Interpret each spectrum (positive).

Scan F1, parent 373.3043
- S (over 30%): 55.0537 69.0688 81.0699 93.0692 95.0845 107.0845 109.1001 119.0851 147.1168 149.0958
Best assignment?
Candidate ion formulas, none certain: C20H41N2O4+ (97% of fragment height). Under C20H41N2O4+: fragments: 149.0958 C10H13O+, 147.1168 C11H15+, 119.0851 C9H11+, 109.1001 C8H13+, 107.0845 C8H11+, 95.0845 C7H11+, 93.0692 C7H9+, 81.0699 C6H9+, 69.0688 C5H9+, 55.0537 C4H7+. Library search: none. RT = 9.3 min

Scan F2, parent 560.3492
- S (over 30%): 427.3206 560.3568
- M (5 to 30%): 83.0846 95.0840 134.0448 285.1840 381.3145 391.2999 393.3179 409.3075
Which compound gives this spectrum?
Fragments with one fitting formula: 83.0846 C6H11+. Formula: undetermined. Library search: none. RT = 9.3 min

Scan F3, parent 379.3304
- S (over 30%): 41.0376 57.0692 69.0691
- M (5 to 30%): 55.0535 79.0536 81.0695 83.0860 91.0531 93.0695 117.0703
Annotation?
Fragments with one fitting formula: 117.0703 C9H9+, 93.0695 C7H9+, 83.0860 C6H11+, 81.0695 C6H9+, 79.0536 C6H7+, 69.0691 C5H9+, 57.0692 C4H9+, 55.0535 C4H7+, 41.0376 C3H5+. Formula: undetermined. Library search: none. RT = 9.3 min

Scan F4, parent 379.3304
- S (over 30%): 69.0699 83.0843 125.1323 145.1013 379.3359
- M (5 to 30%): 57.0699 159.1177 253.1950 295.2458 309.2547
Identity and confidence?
Fragments with one fitting formula: 145.1013 C11H13+, 125.1323 C9H17+, 83.0843 C6H11+, 69.0699 C5H9+, 57.0699 C4H9+. Candidate ion formulas, none certain: C23H43N2O2+ (61% of fragment height). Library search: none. RT = 9.3 min

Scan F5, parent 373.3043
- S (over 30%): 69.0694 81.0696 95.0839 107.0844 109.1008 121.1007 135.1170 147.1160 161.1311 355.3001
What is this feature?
Fragments with one fitting formula: 147.1160 C11H15+, 135.1170 C10H15+, 121.1007 C9H13+, 109.1008 C8H13+, 81.0696 C6H9+, 69.0694 C5H9+. Candidate ion formulas, none certain: C20H41N2O4+ (71% of fragment height). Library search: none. RT = 9.3 min

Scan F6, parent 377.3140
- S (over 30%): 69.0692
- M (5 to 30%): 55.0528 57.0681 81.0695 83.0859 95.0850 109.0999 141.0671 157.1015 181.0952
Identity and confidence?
Fragments with one fitting formula: 157.1015 C12H13+, 95.0850 C7H11+, 83.0859 C6H11+, 81.0695 C6H9+, 69.0692 C5H9+. Candidate ion formulas, none certain: C23H41N2O2+ (57% of fragment height). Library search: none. RT = 9.3 min

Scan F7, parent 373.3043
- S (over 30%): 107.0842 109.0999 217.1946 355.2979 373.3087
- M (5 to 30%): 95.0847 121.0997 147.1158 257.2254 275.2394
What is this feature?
Fragments with one fitting formula: 95.0847 C7H11+. Formula: undetermined. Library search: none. RT = 9.3 min

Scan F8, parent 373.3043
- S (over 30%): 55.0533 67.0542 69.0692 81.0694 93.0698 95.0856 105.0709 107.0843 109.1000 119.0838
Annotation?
Fragments with one fitting formula: 95.0856 C7H11+, 93.0698 C7H9+, 81.0694 C6H9+, 69.0692 C5H9+, 67.0542 C5H7+, 55.0533 C4H7+. Candidate ion formulas, none certain: C20H41N2O4+ (75% of fragment height). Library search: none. RT = 9.3 min

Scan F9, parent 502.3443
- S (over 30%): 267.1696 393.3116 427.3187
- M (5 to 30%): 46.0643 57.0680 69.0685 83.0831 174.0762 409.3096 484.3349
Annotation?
Mass differences fit H2O to 484.3349. Fragments with one fitting formula: 46.0643 C2H8N+. Formula: undetermined. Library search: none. RT = 9.3 min

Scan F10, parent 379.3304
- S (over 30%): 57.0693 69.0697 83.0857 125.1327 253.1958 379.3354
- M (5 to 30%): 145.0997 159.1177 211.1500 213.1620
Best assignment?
Fragments with one fitting formula: 159.1177 C12H15+, 125.1327 C9H17+, 83.0857 C6H11+, 69.0697 C5H9+, 57.0693 C4H9+. Candidate ion formulas, none certain: C23H43N2O2+ (60% of fragment height). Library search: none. RT = 9.3 min

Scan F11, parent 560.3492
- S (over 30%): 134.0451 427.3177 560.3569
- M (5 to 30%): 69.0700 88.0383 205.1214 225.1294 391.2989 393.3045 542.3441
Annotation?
Fragments with one fitting formula: 88.0383 C3H6NO2+, 69.0700 C5H9+. Formula: undetermined. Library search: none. RT = 9.3 min

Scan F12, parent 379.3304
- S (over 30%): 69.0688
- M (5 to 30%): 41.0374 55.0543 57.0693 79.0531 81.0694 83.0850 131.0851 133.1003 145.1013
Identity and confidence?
Fragments with one fitting formula: 145.1013 C11H13+, 133.1003 C10H13+, 131.0851 C10H11+, 83.0850 C6H11+, 81.0694 C6H9+, 69.0688 C5H9+, 57.0693 C4H9+, 55.0543 C4H7+. Formula: undetermined. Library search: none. RT = 9.3 min

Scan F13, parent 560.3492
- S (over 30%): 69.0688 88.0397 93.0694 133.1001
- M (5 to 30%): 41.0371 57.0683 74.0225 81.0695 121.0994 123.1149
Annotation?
Fragments with one fitting formula: 93.0694 C7H9+, 88.0397 C3H6NO2+, 81.0695 C6H9+, 74.0225 C2H4NO2+, 69.0688 C5H9+. Formula: undetermined. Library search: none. RT = 9.3 min

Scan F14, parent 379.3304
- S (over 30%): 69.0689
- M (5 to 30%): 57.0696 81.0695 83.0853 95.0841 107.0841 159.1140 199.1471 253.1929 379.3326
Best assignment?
Fragments with one fitting formula: 83.0853 C6H11+, 81.0695 C6H9+, 69.0689 C5H9+, 57.0696 C4H9+. Candidate ion formulas, none certain: C23H43N2O2+ (66% of fragment height). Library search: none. RT = 9.3 min

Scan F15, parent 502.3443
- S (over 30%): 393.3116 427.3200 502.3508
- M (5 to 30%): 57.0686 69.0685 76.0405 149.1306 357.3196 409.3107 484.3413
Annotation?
Formula: undetermined. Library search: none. RT = 9.3 min

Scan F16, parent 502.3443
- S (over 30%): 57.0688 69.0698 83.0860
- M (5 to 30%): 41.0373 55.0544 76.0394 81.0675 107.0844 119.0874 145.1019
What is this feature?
Fragments with one fitting formula: 145.1019 C11H13+, 83.0860 C6H11+, 76.0394 C2H6NO2+, 69.0698 C5H9+, 57.0688 C4H9+, 55.0544 C4H7+. Formula: undetermined. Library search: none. RT = 9.3 min

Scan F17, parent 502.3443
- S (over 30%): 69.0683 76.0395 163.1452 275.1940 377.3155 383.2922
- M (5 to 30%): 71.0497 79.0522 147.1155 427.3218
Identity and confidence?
Fragments with one fitting formula: 76.0395 C2H6NO2+, 71.0497 C4H7O+. Formula: undetermined. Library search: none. RT = 9.3 min

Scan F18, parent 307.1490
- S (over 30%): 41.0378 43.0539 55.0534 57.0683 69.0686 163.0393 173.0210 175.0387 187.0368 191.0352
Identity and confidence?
Fragments with one fitting formula: 55.0534 C4H7+, 43.0539 C3H7+, 41.0378 C3H5+. Formula: undetermined. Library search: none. RT = 9.3 min

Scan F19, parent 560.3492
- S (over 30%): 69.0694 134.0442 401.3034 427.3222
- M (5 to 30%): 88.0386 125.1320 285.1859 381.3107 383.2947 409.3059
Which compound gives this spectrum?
Fragments with one fitting formula: 125.1320 C9H17+, 88.0386 C3H6NO2+, 69.0694 C5H9+. Candidate ion formulas, none certain: C32H51NO5P+ (92% of fragment height). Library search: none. RT = 9.3 min

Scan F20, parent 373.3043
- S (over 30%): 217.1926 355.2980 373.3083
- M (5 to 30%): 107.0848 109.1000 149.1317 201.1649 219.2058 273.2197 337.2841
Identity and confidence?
Mass differences fit 2 H2O to 337.2841. Fragments with one fitting formula: 149.1317 C11H17+, 107.0848 C8H11+. Formula: undetermined. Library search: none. RT = 9.3 min

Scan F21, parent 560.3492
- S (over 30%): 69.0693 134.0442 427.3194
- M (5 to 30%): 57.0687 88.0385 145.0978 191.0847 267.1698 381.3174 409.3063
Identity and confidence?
Fragments with one fitting formula: 88.0385 C3H6NO2+, 69.0693 C5H9+. Formula: undetermined. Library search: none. RT = 9.3 min

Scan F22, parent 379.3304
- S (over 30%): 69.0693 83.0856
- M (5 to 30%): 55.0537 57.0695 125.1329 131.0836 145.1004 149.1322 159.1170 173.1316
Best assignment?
Fragments with one fitting formula: 159.1170 C12H15+, 149.1322 C11H17+, 145.1004 C11H13+, 125.1329 C9H17+, 83.0856 C6H11+, 69.0693 C5H9+, 57.0695 C4H9+, 55.0537 C4H7+. Formula: undetermined. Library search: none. RT = 9.3 min

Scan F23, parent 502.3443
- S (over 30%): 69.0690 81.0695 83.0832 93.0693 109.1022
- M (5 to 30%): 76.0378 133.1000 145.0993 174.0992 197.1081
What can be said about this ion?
Fragments with one fitting formula: 93.0693 C7H9+, 81.0695 C6H9+, 69.0690 C5H9+. Formula: undetermined. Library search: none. RT = 9.3 min

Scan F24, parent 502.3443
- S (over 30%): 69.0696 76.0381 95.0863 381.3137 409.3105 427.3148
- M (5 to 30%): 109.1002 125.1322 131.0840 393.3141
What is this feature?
Mass differences fit C2H5NO2 to 427.3148. Fragments with one fitting formula: 125.1322 C9H17+, 95.0863 C7H11+, 76.0381 C2H6NO2+, 69.0696 C5H9+. Formula: undetermined. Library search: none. RT = 9.3 min

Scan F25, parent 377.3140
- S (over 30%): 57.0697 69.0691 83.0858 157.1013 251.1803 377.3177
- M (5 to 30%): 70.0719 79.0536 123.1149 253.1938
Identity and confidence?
Fragments with one fitting formula: 157.1013 C12H13+, 83.0858 C6H11+, 79.0536 C6H7+, 69.0691 C5H9+, 57.0697 C4H9+. Candidate ion formulas, none certain: C23H41N2O2+ (61% of fragment height). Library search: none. RT = 9.3 min

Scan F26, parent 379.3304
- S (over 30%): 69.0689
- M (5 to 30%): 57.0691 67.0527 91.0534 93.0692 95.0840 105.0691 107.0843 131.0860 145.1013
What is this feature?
Fragments with one fitting formula: 145.1013 C11H13+, 131.0860 C10H11+, 105.0691 C8H9+, 93.0692 C7H9+, 91.0534 C7H7+, 69.0689 C5H9+, 57.0691 C4H9+. Candidate ion formulas, none certain: C23H43N2O2+ (69% of fragment height). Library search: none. RT = 9.3 min

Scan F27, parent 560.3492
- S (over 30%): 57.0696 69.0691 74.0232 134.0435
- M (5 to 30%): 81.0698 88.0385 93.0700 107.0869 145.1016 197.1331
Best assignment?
Fragments with one fitting formula: 145.1016 C11H13+, 93.0700 C7H9+, 88.0385 C3H6NO2+, 81.0698 C6H9+, 74.0232 C2H4NO2+, 69.0691 C5H9+, 57.0696 C4H9+. Formula: undetermined. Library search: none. RT = 9.3 min

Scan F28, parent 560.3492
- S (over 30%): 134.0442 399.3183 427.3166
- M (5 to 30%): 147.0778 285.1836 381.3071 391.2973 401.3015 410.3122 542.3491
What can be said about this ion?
Formula: undetermined. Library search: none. RT = 9.3 min

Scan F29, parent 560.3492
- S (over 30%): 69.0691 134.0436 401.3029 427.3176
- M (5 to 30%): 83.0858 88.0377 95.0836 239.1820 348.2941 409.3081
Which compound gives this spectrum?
Fragments with one fitting formula: 83.0858 C6H11+, 69.0691 C5H9+. Formula: undetermined. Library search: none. RT = 9.3 min

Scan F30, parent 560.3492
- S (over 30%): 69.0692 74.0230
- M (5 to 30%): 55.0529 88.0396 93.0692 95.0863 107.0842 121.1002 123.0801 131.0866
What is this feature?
Fragments with one fitting formula: 95.0863 C7H11+, 93.0692 C7H9+, 88.0396 C3H6NO2+, 74.0230 C2H4NO2+, 69.0692 C5H9+. Formula: undetermined. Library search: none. RT = 9.3 min

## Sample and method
Species: Penicillium atrosanguineum
MS platform: 6545 Q-TOF LC/MS
Preparation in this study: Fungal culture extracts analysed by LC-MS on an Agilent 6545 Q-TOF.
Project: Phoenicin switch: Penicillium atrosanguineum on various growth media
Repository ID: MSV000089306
